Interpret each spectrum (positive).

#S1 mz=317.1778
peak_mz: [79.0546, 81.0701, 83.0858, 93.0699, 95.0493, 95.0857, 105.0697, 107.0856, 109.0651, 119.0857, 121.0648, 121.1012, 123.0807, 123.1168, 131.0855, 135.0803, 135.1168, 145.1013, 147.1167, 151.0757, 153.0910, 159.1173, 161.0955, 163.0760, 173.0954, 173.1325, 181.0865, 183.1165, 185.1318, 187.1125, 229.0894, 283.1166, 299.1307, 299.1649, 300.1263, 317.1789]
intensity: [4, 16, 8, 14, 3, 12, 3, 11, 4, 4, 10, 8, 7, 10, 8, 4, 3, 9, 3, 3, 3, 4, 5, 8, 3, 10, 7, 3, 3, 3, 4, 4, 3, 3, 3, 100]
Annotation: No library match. Tentative formulas, best first: C16H29O4S+ 0.49. By mass alone: 173.1325 C13H17+, 159.1173 C12H15+, 147.1167 C11H15+, 145.1013 C11H13+, 135.1168 C10H15+, 131.0855 C10H11+, 123.1168 C9H15+, 121.1012 C9H13+, 119.0857 C9H11+, 107.0856 C8H11+, 105.0697 C8H9+, 95.0857 C7H11+, 93.0699 C7H9+, 83.0858 C6H11+, 81.0701 C6H9+, 79.0546 C6H7+. Elutes at 293 s.

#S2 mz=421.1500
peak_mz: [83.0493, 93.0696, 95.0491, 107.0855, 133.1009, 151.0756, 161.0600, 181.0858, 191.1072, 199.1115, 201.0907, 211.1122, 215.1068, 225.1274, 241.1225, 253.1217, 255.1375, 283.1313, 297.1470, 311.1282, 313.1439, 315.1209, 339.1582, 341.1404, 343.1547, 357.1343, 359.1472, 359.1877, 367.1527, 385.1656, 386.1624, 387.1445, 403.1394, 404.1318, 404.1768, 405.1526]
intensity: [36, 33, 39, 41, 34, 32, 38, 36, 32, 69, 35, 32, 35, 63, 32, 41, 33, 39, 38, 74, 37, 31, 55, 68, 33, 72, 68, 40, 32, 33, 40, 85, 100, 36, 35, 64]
annotation: ["C5H7O+", "C7H9+", "C6H7O+", "C8H11+", "C10H13+", "C9H11O2+", "C10H9O2+", "C10H13O3+", "C12H15O2+", "C14H15O+", "C13H13O2+", "C15H15O+", "C14H15O2+", "C16H17O+", "C16H17O2+", "C17H17O2+", "C17H19O2+", "C18H19O3+", "C19H21O3+", "C19H19O4+", "C19H21O4+", "C18H19O5+", null, "C20H21O5+", "C20H23O5+", "C20H21O6+", "C20H23O6+", null, null, null, null, null, "C21H23O8+", null, null, null]
Annotation: Best ion formula, uncertain: C21H25O9+. Estimated probability 0.86. Elutes at 291 s.

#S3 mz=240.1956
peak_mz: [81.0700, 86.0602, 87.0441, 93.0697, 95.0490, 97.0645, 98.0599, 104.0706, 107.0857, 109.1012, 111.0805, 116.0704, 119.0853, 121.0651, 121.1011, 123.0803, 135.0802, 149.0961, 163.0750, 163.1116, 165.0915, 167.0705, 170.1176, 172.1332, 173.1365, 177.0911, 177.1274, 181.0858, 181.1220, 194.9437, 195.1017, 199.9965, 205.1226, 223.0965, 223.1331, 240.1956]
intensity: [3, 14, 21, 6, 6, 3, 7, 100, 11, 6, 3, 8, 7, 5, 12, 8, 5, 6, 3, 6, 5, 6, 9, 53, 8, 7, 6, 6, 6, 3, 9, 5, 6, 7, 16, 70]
annotation: [null, "C4H8NO+", "C4H7O2+", "C7H9+", "C6H7O+", null, "C5H8NO+", "C4H10NO2+", "C8H11+", "C8H13+", null, "C5H10NO2+", "C9H11+", "C8H9O+", "C9H13+", "C8H11O+", null, null, null, "C11H15O+", null, null, "C9H16NO2+", "C9H18NO2+", null, null, "C12H17O+", null, "C11H17O2+", null, null, null, null, null, null, "C14H26NO2+ (precursor)"]
Annotation: C14H26NO2+; most likely C14H25NO2 as [M+H]+. No structure assigned. Estimated probability 0.82. Elutes at 295 s.

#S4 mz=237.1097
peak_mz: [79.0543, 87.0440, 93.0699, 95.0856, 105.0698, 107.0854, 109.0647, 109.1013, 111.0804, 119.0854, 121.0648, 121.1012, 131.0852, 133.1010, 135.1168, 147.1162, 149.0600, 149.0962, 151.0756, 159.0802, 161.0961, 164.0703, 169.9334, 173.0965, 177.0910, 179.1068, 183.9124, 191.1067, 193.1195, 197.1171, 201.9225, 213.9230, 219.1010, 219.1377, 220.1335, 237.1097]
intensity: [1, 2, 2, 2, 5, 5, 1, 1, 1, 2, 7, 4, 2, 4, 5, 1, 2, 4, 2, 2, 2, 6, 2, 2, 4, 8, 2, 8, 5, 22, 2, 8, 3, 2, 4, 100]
annotation: ["C6H7+", "C4H7O2+", "C7H9+", "C7H11+", "C8H9+", "C8H11+", "C7H9O+", "C8H13+", "C7H11O+", "C9H11+", "C8H9O+", "C9H13+", "C10H11+", "C10H13+", "C10H15+", null, "C9H9O2+", "C10H13O+", "C9H11O2+", "C11H11O+", "C11H13O+", null, null, null, "C11H13O2+", "C11H15O2+", null, null, "C10H18NaO2+", "C11H17O3+", null, null, null, null, null, "C11H18NaO4+ (precursor)"]
Annotation: Tentatively the lipid FA 11:2;O2 (C11H18O4, [M+Na]+). Another ion of the same compound would help confirm this. Estimated probability 0.53. Elutes at 296 s.

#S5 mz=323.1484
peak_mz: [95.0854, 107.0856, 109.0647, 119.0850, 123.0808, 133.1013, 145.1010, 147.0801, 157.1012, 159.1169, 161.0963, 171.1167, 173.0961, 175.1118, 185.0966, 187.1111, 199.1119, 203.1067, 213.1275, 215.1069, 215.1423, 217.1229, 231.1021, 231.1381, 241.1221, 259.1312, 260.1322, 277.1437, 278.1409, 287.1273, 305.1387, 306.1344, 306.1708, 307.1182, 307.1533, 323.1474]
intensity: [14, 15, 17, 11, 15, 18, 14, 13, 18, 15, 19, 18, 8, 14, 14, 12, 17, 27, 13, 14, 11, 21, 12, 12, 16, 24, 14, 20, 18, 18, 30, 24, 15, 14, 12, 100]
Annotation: Reads as calcium adduct ion (CaC14H28O4Na+). Estimated probability 0.58. Elutes at 296 s.

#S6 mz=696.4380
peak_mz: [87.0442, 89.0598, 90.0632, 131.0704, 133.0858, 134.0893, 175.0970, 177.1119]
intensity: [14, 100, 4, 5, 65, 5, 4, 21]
annotation: ["C4H7O2+", "C4H9O2+", null, "C6H11O3+", "C6H13O3+", null, "C8H15O4+", "C8H17O4+"]
Annotation: [M+NH4]+ of C30H62O16, probably HO-PEG15-OH, OCCOCCOCCOCCOCCOCCOCCOCCOCCOCCOCCOCCOCCOCCOCCO. Class: Organooxygen compounds. Estimated probability 0.89. Elutes at 292 s.
Structure candidates for C30H62O16 [M+NH4]+, most likely first: HO-PEG15-OH, OCCOCCOCCOCCOCCOCCOCCOCCOCCOCCOCCOCCOCCOCCOCCO, p=0.89; none of these, p=0.11

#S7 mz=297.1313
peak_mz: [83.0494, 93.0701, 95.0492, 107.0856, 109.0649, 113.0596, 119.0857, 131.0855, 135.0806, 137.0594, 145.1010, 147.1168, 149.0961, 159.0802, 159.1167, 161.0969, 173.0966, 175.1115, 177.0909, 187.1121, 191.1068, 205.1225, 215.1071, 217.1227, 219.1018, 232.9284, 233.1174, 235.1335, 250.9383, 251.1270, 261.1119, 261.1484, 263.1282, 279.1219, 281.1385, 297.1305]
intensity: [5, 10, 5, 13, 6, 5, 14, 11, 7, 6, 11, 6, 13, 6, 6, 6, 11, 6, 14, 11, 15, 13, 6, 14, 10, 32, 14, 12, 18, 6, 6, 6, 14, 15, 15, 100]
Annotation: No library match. No confident formula. Neutral losses: H2O to 279.1219, 2 H2O to 261.1119, CH2O2 to 251.1270. By mass alone: 159.1167 C12H15+, 147.1168 C11H15+, 145.1010 C11H13+, 131.0855 C10H11+, 119.0857 C9H11+, 107.0856 C8H11+, 93.0701 C7H9+. Elutes at 297 s.

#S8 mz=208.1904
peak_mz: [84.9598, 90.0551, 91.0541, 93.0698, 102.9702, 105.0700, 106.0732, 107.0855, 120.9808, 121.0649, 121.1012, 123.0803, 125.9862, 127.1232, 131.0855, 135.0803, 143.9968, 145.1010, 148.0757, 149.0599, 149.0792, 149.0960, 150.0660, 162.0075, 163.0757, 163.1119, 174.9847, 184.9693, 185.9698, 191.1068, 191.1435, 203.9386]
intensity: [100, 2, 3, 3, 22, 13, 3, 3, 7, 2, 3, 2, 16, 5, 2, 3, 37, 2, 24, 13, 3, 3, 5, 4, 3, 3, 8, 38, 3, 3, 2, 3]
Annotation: Reads as inorganic or metal-containing ion. This scan alone may not settle the call. Estimated probability 0.78. Elutes at 292 s.

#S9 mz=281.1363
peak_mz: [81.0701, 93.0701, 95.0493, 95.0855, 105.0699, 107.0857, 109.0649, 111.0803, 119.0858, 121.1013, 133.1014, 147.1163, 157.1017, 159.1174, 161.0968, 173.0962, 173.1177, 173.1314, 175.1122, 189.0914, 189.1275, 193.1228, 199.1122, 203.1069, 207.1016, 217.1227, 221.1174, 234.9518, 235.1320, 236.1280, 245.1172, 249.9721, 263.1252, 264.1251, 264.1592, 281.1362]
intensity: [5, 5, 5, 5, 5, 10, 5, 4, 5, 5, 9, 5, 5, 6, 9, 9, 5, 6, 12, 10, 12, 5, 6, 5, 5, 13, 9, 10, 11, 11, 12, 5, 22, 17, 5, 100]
annotation: ["C6H9+", "C7H9+", "C6H7O+", "C7H11+", "C8H9+", "C8H11+", "C7H9O+", "C7H11O+", "C9H11+", "C9H13+", "C10H13+", "C11H15+", "C12H13+", "C12H15+", "C11H13O+", "C12H13O+", "C9H17O3+", "C13H17+", "C12H15O+", "C12H13O2+", "C13H17O+", "C12H17O2+", "C14H15O+", "C13H15O2+", "C12H15O3+", "C14H17O2+", "C13H17O3+", null, "C14H19O3+", null, "C15H17O3+", null, null, null, null, "C15H21O5+ (precursor)"]
Annotation: Best ion formula, uncertain: C15H21O5+. Estimated probability 0.87. Elutes at 295 s.

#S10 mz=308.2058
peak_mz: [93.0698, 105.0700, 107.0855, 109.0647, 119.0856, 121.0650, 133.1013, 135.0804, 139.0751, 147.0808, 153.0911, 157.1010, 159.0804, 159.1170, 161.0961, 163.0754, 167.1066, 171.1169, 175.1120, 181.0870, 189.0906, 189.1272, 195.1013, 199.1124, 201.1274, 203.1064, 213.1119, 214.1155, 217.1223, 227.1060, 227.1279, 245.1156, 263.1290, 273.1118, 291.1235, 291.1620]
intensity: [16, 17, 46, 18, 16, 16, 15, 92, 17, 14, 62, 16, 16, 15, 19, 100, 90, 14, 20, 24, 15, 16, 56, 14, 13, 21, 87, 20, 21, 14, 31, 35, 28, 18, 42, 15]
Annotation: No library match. Tentative formulas, best first: C14H30NO6+ 0.20. By mass alone: 159.1170 C12H15+, 133.1013 C10H13+, 119.0856 C9H11+, 107.0855 C8H11+, 105.0700 C8H9+, 93.0698 C7H9+. Elutes at 290 s.

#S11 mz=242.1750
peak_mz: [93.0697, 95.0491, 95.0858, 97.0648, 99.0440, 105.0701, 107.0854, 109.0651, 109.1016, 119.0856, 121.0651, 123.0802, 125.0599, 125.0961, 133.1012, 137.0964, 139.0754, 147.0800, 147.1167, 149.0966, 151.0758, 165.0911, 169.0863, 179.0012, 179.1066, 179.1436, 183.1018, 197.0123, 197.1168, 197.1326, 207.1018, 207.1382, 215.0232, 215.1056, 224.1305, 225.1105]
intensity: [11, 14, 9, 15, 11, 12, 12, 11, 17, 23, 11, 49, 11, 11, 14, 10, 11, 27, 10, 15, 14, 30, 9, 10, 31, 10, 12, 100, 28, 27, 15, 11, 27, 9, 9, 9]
annotation: ["C7H9+", "C6H7O+", "C7H11+", "C6H9O+", "C5H7O2+", "C8H9+", "C8H11+", "C7H9O+", "C8H13+", "C9H11+", "C8H9O+", "C8H11O+", "C7H9O2+", "C8H13O+", "C10H13+", "C9H13O+", "C8H11O2+", "C10H11O+", "C11H15+", "C10H13O+", null, "C10H13O2+", "C9H13O3+", null, "C11H15O2+", "C12H19O+", "C10H15O3+", null, "C11H17O3+", null, null, "C13H19O2+", null, null, null, null]
Annotation: Best ion formula, uncertain: C13H24NO3+. Estimated probability 0.50. Elutes at 292 s.

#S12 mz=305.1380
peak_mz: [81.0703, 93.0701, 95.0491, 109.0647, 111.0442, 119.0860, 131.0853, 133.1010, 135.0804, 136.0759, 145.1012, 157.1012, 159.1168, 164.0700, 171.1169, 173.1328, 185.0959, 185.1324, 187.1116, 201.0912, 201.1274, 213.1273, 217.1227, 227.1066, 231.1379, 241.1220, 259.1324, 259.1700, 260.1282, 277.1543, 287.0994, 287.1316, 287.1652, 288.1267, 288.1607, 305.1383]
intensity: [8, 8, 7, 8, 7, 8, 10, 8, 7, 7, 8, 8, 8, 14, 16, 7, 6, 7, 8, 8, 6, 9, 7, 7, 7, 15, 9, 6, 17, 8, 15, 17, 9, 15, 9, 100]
annotation: ["C6H9+", "C7H9+", "C6H7O+", "C7H9O+", "C6H7O2+", "C9H11+", "C10H11+", "C10H13+", "C9H11O+", null, "C11H13+", "C12H13+", "C12H15+", null, "C13H15+", "C13H17+", "C13H13O+", "C14H17+", "C13H15O+", "C13H13O2+", "C14H17O+", "C15H17O+", "C14H17O2+", "C15H15O2+", "C15H19O2+", "C16H17O2+", "C16H19O3+", null, null, null, null, null, null, null, null, "C17H21O5+ (precursor)"]
Annotation: Ion formula C17H21O5+; adduct and structure open. Estimated probability 0.93. Elutes at 294 s.

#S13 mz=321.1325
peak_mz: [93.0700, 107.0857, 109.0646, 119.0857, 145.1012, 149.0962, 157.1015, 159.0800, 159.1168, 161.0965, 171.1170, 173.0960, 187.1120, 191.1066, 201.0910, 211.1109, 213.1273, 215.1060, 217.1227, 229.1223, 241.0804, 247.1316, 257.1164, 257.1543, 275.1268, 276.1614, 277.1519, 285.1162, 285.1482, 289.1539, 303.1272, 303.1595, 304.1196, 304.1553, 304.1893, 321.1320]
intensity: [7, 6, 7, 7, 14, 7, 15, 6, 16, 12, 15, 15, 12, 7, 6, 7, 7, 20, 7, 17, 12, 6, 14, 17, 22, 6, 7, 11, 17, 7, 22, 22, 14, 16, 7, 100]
annotation: ["C7H9+", "C8H11+", "C7H9O+", "C9H11+", "C11H13+", "C10H13O+", "C12H13+", "C11H11O+", "C12H15+", "C11H13O+", "C13H15+", "C12H13O+", "C13H15O+", "C12H15O2+", "C13H13O2+", "C15H15O+", "C15H17O+", "C14H15O2+", "C14H17O2+", "C15H17O2+", null, "C15H19O3+", "C16H17O3+", null, "C16H19O4+", null, null, null, null, null, null, null, null, null, null, "C17H21O6+ (precursor)"]
Annotation: C17H21O6+; most likely C17H20O6 as [M+H]+. No structure assigned. Estimated probability 0.83. Elutes at 290 s.

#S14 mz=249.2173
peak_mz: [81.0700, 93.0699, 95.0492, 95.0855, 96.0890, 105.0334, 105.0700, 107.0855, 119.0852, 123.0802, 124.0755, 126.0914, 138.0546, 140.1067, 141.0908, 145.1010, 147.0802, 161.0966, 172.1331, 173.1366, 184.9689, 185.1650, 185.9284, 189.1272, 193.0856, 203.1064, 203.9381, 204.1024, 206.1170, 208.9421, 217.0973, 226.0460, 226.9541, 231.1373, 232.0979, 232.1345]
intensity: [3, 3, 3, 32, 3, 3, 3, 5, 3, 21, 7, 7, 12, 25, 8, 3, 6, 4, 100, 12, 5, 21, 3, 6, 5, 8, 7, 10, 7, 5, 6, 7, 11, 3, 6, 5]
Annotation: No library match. Tentative formulas, best first: C12H29N2O3+ 0.11. Elutes at 291 s.

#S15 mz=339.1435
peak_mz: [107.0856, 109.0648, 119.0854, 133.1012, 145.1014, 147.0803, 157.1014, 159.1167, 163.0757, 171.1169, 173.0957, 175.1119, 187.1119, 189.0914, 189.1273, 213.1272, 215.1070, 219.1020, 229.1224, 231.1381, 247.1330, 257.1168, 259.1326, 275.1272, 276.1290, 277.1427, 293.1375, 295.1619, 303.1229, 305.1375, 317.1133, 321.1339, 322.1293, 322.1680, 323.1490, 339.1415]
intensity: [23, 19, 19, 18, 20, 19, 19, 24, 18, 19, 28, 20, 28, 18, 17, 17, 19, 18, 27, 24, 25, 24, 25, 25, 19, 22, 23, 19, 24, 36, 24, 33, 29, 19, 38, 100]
annotation: ["C8H11+", "C7H9O+", "C9H11+", "C10H13+", "C11H13+", "C10H11O+", "C12H13+", "C12H15+", "C10H11O2+", "C13H15+", "C12H13O+", "C12H15O+", "C13H15O+", "C12H13O2+", "C13H17O+", "C15H17O+", "C14H15O2+", "C13H15O3+", "C15H17O2+", "C15H19O2+", "C15H19O3+", "C16H17O3+", "C16H19O3+", "C16H19O4+", null, "C16H21O4+", "C16H21O5+", null, "C17H19O5+", null, null, "C17H21O6+", null, null, null, "C17H23O7+ (precursor)"]
Annotation: C17H23O7+; most likely C17H22O7 as [M+H]+. No structure assigned. Estimated probability 0.91. Elutes at 294 s.

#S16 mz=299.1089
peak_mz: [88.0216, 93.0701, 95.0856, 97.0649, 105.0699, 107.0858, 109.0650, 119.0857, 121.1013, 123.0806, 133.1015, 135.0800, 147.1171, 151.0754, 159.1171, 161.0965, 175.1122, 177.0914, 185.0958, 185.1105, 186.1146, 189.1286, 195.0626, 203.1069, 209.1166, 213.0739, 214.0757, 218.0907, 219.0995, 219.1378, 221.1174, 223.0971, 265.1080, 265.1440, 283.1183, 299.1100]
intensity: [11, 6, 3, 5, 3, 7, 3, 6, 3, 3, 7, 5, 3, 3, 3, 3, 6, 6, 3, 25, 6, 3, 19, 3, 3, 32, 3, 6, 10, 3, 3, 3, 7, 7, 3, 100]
annotation: [null, "C7H9+", "C7H11+", "C6H9O+", "C8H9+", "C8H11+", "C7H9O+", "C9H11+", "C9H13+", "C8H11O+", "C10H13+", "C9H11O+", "C11H15+", "C9H11O2+", null, "C11H13O+", null, "C11H13O2+", null, null, null, null, "C8H12NaO4+", null, null, "C8H14NaO5+", null, null, "C11H16NaO3+", null, null, "C12H15O4+", null, null, null, "C12H20NaO7+ (precursor)"]
Annotation: C12H20NaO7+; most likely C12H20O7 as [M+Na]+. No structure assigned. This scan alone may not settle the call. Estimated probability 0.85. Elutes at 294 s.
Structure candidates for C12H20O7 [M+Na]+, most likely first: 3R-[3R-(3R-Hydroxybutyryloxy)-butyryloxy)buteric acid, CC(O)CC(=O)OC(C)CC(=O)OC(C)CC(=O)O, p=0.24; none of these, p=0.76

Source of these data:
Source given for the study: environmental samples
Instrument: Q Exactive
Preparation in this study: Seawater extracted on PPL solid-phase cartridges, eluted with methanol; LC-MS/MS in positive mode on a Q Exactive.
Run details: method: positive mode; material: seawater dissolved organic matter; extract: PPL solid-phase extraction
Study: Marine DOM Hawaii K-Bay Survey
